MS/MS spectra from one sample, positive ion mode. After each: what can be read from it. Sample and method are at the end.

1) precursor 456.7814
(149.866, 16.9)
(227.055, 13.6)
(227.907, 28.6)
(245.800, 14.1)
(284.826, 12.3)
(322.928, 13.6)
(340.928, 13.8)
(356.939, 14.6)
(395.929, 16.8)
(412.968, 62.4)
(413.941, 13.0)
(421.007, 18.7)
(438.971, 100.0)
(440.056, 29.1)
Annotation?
Likely inorganic or metal-containing ion. Estimated probability 0.65. Eluted at 3.6 min.

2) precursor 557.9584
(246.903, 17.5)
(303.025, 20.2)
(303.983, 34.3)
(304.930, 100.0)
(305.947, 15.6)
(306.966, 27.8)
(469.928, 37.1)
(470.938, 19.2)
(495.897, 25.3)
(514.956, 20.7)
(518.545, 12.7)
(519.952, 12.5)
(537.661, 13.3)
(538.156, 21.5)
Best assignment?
Likely inorganic or metal-containing ion. Estimated probability 0.65. Eluted at 6.5 min.

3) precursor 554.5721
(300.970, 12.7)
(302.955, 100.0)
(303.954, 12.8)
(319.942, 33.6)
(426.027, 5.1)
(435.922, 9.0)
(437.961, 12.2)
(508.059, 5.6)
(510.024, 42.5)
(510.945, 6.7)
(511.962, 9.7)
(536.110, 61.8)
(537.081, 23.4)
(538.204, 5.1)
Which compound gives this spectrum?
Likely inorganic or metal-containing ion. Estimated probability 0.65. Eluted at 6.5 min.

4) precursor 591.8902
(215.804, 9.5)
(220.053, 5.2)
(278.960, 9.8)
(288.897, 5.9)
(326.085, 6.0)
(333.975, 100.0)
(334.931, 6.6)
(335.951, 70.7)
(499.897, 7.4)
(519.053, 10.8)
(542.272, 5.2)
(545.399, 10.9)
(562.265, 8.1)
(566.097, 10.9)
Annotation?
Likely inorganic or metal-containing ion. Estimated probability 0.65. Eluted at 18.8 min.

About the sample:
Organism: Fungi
Instrument: amaZon X
Preparation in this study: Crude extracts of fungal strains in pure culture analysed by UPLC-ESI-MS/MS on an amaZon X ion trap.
Setting: root endosphere isolate
Material: crude extract of pure fungal culture
Method: UPLC-ESI-MS/MS, amaZon X
Title: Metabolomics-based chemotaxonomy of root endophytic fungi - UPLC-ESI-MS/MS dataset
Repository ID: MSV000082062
